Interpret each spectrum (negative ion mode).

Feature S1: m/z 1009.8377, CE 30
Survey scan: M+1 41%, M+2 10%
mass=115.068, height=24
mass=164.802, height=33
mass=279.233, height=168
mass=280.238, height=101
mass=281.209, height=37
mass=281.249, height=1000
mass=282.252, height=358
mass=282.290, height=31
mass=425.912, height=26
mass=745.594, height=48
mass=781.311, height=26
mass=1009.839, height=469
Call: Best ion formula, uncertain: C60H115NO8P-. tR 20.4 min.

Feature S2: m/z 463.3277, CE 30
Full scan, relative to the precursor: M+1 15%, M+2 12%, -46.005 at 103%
mass=59.014, height=587 (C2H3O2-)
mass=61.988, height=300
mass=98.064, height=193
mass=99.861, height=188
mass=102.007, height=180
mass=217.004, height=245
mass=220.067, height=179
mass=283.264, height=1000 (C18H35O2-)
mass=403.306, height=497 (C22H43O6- (loss of C2H4O2))
mass=432.455, height=199
Call: Best ion formula, uncertain: C24H47O8-. This ion alone may not settle the call. tR 20.4 min.

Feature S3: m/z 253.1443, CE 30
mass=79.045, height=198
mass=87.098, height=208
mass=170.840, height=237
mass=209.155, height=1000 (C13H21O2- (loss of CO2))
Call: Ion C14H21O4-, likely [M-H]- of C14H22O4; structure open. The spectrum may be mixed. tR 20.4 min.
Possible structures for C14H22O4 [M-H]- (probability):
  C=C1C(=O)OC(CCCCCCCC)C1C(=O)O 26%
  4-methyl-2-octyl-5-oxo-2H-furan-3-carboxylic acid, CCCCCCCCC1OC(=O)C(C)=C1C(=O)O 3%
  other 71%

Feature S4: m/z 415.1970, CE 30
mass=59.014, height=1000 (C2H3O2-)
mass=87.009, height=325 (C3H3O3-)
mass=113.961, height=344
mass=143.072, height=402 (C7H11O3-)
mass=184.955, height=352
mass=197.159, height=345
mass=244.976, height=573
Call: Best ion formula, uncertain: C20H31O9-. A better scan would help confirm this. The spectrum may be mixed. tR 20.4 min.

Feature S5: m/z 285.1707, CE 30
mass=59.014, height=1000 (C2H3O2-)
mass=121.030, height=575 (C7H5O2-)
mass=158.184, height=149
mass=161.121, height=155
mass=161.179, height=176
mass=189.780, height=178
mass=201.982, height=177
mass=225.981, height=189
Call: Best ion formula, uncertain: C15H25O5-. A better scan would help confirm this. The spectrum may be mixed. tR 20.4 min.

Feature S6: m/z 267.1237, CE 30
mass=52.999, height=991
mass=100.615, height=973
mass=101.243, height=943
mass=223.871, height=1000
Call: Ion formula C14H19O5-; adduct and structure open. This ion alone may not settle the call. The spectrum may be mixed. tR 20.4 min.

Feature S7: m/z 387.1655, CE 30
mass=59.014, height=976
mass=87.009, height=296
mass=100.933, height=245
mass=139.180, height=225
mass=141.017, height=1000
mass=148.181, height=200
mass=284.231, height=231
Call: Ion formula C18H27O9-; adduct and structure open. A better scan would help confirm this. Some main peaks are unassigned, so the spectrum may be mixed. The spectrum may be mixed. tR 20.4 min.

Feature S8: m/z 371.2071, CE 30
mass=59.014, height=1000 (C2H3O2-)
mass=79.553, height=287
mass=170.607, height=325
mass=267.291, height=354
Call: Ion formula C19H31O7-; adduct and structure open. A better scan would help confirm this. The spectrum may be mixed. tR 20.4 min.

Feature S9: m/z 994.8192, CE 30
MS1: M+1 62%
mass=281.249, height=1000 (C18H33O2-)
mass=282.252, height=49
mass=403.263, height=13
mass=712.563, height=41 (C41H79NO6P-)
mass=730.576, height=76 (C41H81NO7P-)
mass=731.575, height=11
mass=994.819, height=248 (precursor)
Call: Ion C59H113NO8P-, likely [M-H]- of C59H114NO8P; structure open. Likely class: Glycerophospholipids. tR 20.4 min.
Possible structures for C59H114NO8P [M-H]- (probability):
  CCCCCCCCC=CCCCCCCCC(=O)OC(COC=CCCCCCCCCCCCCCCCC)COP(=O)(O)OCCNC(=O)CCCCCCCCCCCCCCCCC 27%
  other 73%

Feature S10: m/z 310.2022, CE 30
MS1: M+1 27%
mass=97.516, height=138
mass=98.025, height=1000 (C4H4NO2-)
mass=198.251, height=134
mass=228.526, height=140
mass=266.214, height=245
Call: Best ion formula, uncertain: C17H28NO4-. tR 20.4 min.

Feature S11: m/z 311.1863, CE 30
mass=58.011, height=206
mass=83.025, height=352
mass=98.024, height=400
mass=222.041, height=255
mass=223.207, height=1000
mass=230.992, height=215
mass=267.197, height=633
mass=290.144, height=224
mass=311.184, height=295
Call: Ion formula C17H27O5-; adduct and structure open. A better scan would help confirm this. The spectrum may be mixed. tR 20.4 min.

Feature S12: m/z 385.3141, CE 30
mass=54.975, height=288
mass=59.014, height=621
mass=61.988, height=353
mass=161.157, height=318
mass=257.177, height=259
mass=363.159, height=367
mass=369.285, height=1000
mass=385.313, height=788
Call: Best ion formula, uncertain: C23H45O2S-. A better scan would help confirm this. The spectrum may be mixed. tR 20.4 min.

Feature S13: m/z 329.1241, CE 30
mass=59.014, height=1000 (C2H3O2-)
mass=78.878, height=273
mass=87.009, height=363 (C3H3O3-)
mass=179.219, height=236
mass=265.279, height=236
mass=294.105, height=255
Call: Best ion formula, uncertain: C15H21O8-. A better scan would help confirm this. The spectrum may be mixed. tR 20.4 min.

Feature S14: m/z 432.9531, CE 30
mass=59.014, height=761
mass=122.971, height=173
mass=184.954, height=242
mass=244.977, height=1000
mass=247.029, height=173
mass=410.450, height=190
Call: Reads as inorganic or metal-containing ion. The spectrum may be mixed. tR 20.4 min.

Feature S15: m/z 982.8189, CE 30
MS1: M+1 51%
mass=255.235, height=44
mass=267.233, height=1000 (C17H31O2-)
mass=281.250, height=81 (C18H33O2-)
mass=391.135, height=34
mass=579.836, height=37
mass=714.585, height=46
mass=732.594, height=62
mass=931.920, height=38
mass=982.824, height=293 (precursor)
Call: Best ion formula, uncertain: C58H113NO8P-. tR 20.4 min.

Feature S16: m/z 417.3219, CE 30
mass=50.545, height=72
mass=59.014, height=1000 (C2H3O2-)
mass=63.698, height=94
mass=64.758, height=71
mass=74.180, height=75
mass=86.307, height=75
mass=96.511, height=72
mass=109.631, height=77
mass=114.267, height=75
mass=122.343, height=78
mass=151.530, height=82
Call: Ion formula C23H45O6-; adduct and structure open. A better scan would help confirm this. The spectrum may be mixed. tR 20.4 min.

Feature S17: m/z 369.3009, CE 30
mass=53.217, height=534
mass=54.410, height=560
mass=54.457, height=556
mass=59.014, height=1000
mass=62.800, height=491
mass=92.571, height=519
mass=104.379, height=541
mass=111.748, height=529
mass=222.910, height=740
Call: Ion formula C22H41O4-; adduct and structure open. A better scan would help confirm this. The spectrum may be mixed. tR 20.4 min.

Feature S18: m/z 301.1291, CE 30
mass=59.014, height=423 (C2H3O2-)
mass=87.046, height=126 (C4H7O2-)
mass=99.045, height=127 (C5H7O2-)
mass=104.986, height=99
mass=121.030, height=1000 (C7H5O2-)
mass=181.156, height=102
Call: Ion formula C14H21O7-; adduct and structure open. A better scan would help confirm this. The spectrum may be mixed. tR 20.4 min.

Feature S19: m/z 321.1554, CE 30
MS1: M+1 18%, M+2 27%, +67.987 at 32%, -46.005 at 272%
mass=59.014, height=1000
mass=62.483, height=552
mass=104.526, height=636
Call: Best ion formula, uncertain: C14H25O8-. A better scan would help confirm this. Some main peaks are unassigned, so the spectrum may be mixed. tR 20.5 min.

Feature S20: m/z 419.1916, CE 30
mass=59.014, height=1000 (C2H3O2-)
mass=129.133, height=345
mass=413.356, height=387
Call: Best ion formula, uncertain: C19H31O10-. The spectrum may be mixed. tR 20.5 min.

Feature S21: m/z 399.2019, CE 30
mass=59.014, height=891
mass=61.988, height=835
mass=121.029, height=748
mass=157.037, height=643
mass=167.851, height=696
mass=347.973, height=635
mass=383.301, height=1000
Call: Best ion formula, uncertain: C20H31O8-. A better scan would help confirm this. The spectrum may be mixed. tR 20.5 min.

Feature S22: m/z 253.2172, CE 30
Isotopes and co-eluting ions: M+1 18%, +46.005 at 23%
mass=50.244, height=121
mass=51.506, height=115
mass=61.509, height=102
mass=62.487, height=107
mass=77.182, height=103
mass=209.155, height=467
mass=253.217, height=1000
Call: Ion formula C16H29O2-; adduct and structure open. A better scan would help confirm this. tR 20.5 min.

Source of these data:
Species: Caenorhabditis elegans
Mass spectrometer: Thermo Orbitrap ID-X Tribrid
Method: negative mode lipidomics, C18
Material: whole worms (day 1 adults)
Genotype: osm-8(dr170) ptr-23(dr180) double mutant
Time: day 1 adult
Medium: NGM plates with OP50, 51 mM NaCl
This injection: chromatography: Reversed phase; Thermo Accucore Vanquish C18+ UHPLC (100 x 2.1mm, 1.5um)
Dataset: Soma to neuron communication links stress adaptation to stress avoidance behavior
